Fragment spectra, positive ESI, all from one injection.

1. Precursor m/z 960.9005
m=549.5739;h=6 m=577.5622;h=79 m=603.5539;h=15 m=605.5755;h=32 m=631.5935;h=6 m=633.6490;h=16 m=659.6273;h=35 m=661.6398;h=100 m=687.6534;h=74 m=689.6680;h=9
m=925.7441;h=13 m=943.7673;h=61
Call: The ion is C61H118NO6+. This scan alone may not settle the call. RT 29.5 min.
Assigned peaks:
  m/z 687.6534 C42H87O6+
  m/z 659.6273 C43H81NO3+•

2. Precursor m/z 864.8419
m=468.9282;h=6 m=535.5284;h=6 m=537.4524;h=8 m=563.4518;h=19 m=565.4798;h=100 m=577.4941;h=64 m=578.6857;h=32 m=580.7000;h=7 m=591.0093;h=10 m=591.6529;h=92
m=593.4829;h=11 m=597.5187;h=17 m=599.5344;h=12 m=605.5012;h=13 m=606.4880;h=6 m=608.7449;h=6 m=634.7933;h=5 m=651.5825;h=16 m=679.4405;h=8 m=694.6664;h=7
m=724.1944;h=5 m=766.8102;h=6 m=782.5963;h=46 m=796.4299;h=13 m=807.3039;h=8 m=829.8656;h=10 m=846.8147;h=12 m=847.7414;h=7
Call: Best ion formula, uncertain: C55H110NO5+. This scan alone may not settle the call. Much of the strong signal is not assigned to this ion. RT 29.6 min.

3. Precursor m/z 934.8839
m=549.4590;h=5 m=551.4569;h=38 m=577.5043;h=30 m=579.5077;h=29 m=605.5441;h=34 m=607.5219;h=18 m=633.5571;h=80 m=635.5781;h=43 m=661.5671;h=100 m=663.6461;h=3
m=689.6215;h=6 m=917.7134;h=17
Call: The ion is C59H116NO6+. Much of the strong signal is not assigned to this ion. RT 29.6 min.

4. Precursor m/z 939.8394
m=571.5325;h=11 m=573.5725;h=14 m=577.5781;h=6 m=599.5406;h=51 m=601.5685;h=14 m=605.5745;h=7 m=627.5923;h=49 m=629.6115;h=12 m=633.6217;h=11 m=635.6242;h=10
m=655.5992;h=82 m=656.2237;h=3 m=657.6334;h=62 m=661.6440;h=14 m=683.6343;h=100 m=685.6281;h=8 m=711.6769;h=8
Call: Best ion formula, uncertain: C59H112NaO6+. This scan alone may not settle the call. RT 29.6 min.

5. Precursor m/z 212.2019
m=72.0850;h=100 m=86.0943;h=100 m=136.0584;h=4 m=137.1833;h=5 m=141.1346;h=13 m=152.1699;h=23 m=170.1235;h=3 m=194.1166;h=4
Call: Best ion formula, uncertain: C13H26NO+. Much of the strong signal is not assigned to this ion. RT 29.6 min.

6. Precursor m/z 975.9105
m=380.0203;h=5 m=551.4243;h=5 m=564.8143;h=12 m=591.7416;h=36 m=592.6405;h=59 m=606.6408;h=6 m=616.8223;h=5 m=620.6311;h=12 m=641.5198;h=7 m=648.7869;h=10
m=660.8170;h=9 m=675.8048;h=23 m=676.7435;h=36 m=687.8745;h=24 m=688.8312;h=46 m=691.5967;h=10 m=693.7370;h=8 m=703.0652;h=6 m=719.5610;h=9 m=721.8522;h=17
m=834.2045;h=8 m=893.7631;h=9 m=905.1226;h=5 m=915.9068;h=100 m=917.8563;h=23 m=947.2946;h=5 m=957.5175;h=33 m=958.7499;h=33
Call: The ion is C61H119N2O6+. Another ion of the same compound would help confirm this. RT 29.6 min.

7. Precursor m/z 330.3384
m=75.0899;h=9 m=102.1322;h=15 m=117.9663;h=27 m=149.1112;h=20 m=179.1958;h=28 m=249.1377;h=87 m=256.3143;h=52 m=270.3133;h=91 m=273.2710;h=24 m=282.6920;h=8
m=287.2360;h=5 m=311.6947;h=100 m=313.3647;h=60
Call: Best ion formula, uncertain: C20H44NO2+. Much of the strong signal is not assigned to this ion. RT 29.6 min.

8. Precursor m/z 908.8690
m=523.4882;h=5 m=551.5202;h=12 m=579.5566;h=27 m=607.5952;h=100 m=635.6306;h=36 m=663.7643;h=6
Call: The ion is C57H114NO6+. Likely class: Glycerolipids. This scan alone may not settle the call. RT 29.6 min.

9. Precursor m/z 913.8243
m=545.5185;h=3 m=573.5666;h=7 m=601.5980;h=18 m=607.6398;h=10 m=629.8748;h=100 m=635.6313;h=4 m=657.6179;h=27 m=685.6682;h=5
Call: The ion is C57H110NaO6+. This scan alone may not settle the call. RT 29.6 min.

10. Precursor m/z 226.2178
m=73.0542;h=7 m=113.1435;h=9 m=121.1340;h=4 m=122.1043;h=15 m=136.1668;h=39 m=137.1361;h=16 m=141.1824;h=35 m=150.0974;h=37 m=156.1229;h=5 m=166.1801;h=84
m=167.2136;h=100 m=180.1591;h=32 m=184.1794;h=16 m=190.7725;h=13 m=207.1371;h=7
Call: Best ion formula, uncertain: C14H28NO+. This scan alone may not settle the call. Much of the strong signal is not assigned to this ion. RT 29.7 min.

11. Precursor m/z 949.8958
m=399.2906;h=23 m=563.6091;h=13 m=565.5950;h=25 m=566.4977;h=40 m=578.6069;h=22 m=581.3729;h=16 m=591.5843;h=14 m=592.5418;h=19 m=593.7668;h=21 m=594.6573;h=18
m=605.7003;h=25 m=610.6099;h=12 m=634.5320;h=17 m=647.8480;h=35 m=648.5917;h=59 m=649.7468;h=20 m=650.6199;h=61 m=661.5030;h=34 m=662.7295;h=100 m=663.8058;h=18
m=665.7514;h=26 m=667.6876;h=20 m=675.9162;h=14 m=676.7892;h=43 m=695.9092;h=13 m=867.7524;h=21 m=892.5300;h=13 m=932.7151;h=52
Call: Best ion formula, uncertain: C59H117N2O6+. Another ion of the same compound would help confirm this. RT 29.7 min.

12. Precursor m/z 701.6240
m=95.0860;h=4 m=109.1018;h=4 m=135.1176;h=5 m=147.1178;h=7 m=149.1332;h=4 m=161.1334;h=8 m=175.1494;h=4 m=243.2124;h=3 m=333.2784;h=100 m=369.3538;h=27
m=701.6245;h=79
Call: A weak lead: CE 20:1, C47H82O2, [M+Na]+. RT 29.7 min.
Assigned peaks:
  m/z 701.6245 precursor
  m/z 369.3538 C27H45+
  m/z 333.2784 C20H38NaO2+
  m/z 175.1494 C13H19+
  m/z 161.1334 C12H17+
  m/z 147.1178 C11H15+
  m/z 135.1176 C10H15+
  m/z 109.1018 C8H13+

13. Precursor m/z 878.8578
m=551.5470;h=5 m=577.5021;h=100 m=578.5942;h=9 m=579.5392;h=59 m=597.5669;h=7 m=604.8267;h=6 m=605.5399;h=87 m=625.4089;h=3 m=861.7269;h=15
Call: Best ion formula, uncertain: C56H112NO5+. Much of the strong signal is not assigned to this ion. RT 29.7 min.

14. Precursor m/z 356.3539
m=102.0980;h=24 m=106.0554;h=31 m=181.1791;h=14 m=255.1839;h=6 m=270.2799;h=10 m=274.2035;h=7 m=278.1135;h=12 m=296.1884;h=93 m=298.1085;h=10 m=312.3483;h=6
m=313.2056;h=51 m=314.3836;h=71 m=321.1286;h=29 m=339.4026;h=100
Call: Best ion formula, uncertain: C22H46NO2+. Much of the strong signal is not assigned to this ion. RT 29.8 min.

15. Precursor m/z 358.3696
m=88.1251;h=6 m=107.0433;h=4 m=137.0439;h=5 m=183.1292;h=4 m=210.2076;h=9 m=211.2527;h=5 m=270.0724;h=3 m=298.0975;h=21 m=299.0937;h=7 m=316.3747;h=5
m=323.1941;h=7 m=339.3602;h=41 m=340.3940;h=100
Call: Best ion formula, uncertain: C22H48NO2+. This scan alone may not settle the call. RT 29.8 min.

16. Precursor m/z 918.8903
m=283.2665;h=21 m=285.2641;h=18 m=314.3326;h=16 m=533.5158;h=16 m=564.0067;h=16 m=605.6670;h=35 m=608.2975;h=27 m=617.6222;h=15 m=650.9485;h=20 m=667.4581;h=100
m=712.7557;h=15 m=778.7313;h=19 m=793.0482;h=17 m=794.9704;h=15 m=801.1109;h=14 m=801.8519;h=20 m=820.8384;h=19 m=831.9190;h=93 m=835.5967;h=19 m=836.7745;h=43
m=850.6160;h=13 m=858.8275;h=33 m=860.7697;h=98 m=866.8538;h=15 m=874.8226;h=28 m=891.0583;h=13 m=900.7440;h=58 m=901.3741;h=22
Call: Best ion formula, uncertain: C59H116NO5+. RT 29.9 min.

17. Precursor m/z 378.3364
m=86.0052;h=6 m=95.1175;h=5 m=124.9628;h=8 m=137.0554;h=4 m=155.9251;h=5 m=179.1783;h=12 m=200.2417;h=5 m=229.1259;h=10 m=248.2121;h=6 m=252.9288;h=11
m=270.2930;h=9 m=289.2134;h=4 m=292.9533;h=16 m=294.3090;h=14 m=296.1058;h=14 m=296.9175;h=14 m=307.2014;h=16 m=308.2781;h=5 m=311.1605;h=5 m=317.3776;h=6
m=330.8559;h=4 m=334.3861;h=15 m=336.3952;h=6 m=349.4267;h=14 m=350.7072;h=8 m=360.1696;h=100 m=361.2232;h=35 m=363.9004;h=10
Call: The ion is C22H45NNaO2+. Another ion of the same compound would help confirm this. Much of the strong signal is not assigned to this ion. RT 29.9 min.

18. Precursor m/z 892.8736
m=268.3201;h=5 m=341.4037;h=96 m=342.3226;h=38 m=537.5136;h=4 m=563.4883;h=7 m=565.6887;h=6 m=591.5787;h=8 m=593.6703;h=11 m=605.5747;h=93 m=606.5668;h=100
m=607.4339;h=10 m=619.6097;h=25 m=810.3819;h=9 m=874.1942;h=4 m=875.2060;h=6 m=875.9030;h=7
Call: Best ion formula, uncertain: C57H114NO5+. Much of the strong signal is not assigned to this ion. RT 29.9 min.

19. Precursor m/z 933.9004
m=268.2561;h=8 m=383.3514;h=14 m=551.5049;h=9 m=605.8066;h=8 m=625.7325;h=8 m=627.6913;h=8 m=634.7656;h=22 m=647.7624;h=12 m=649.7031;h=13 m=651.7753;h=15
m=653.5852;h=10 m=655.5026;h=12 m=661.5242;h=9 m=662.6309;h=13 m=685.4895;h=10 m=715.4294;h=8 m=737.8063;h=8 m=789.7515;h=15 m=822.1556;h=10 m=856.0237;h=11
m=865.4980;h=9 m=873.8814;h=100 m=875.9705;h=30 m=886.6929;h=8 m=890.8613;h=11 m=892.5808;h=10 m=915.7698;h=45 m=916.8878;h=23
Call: Best ion formula, uncertain: C59H117N2O5+. Another ion of the same compound would help confirm this. RT 29.9 min.

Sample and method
Organism: Homo sapiens
Instrument: LTQ Orbitrap Velos
Material: cells
Strain: HEK293T
Time: 48 h
Treatment: viral protein S plasmid
Dataset: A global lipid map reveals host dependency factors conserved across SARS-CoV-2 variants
